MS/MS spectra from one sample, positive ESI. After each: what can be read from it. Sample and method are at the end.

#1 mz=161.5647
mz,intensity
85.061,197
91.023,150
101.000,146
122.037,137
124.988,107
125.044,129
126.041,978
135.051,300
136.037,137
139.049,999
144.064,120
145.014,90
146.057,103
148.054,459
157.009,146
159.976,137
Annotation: Formula: undetermined. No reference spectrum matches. Eluted at 2.3 min.

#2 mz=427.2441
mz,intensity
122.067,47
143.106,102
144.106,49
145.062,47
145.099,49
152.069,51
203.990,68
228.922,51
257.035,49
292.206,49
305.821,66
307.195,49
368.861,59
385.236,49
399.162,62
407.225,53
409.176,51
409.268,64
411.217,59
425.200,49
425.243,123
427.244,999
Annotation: Best ion formula, uncertain: C24H36NaO5+. A better scan would help confirm this. Eluted at 4.5 min.

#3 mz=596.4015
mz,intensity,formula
185.123,277,
185.158,225,
241.200,191,
261.136,254,
269.209,219,
295.198,202,
295.237,404,C17H31N2O2+
313.214,225,
323.229,381,C13H31N4O5+
339.258,266,C14H35N4O5+
341.236,491,C22H31NO2+•
384.253,306,
437.268,306,
454.335,196,
475.237,306,
497.326,231,C29H43N3O4+•
499.321,208,C25H45N3O7+•
535.244,260,
551.281,242,
559.377,208,
569.320,214,
596.402,999,C30H54N5O7+ (precursor)
Annotation: Best ion formula, uncertain: C30H54N5O7+. Eluted at 5.5 min.
Chance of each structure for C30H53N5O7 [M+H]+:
Isariin B, CCCCCCC1CC(=O)NCC(=O)NC(C(C)C)C(=O)NC(CC(C)C)C(=O)NC(C)C(=O)NC(C(C)C)C(=O)O1, p=0.29
CCCCC(C)C1CC(=O)NCC(=O)NC(C(C)C)C(=O)NC(CC(C)C)C(=O)NC(C)C(=O)NC(C(C)C)C(=O)O1, p=0.15
emericellamide D, CCCCCCC(C)C1CC(=O)NCC(=O)NC(C(C)C)C(=O)NC(CC(C)C)C(=O)NC(C)C(=O)NC(C)C(=O)O1, p=0.04
emericellamide C, CCCCCCCC1OC(=O)C(C)NC(=O)C(C)NC(=O)C(CC(C)C)NC(=O)C(C(C)C)NC(=O)CNC(=O)C1C, p=0.04
not listed, p=0.48

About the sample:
Organism: Homo sapiens
MS platform: maXis
Study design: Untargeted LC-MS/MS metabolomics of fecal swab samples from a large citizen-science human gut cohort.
Material: feces
Extract: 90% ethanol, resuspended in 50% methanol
Clinical group: unhealthy (not otherwise specified)
Title: AmericanGut3K dataset
Accession: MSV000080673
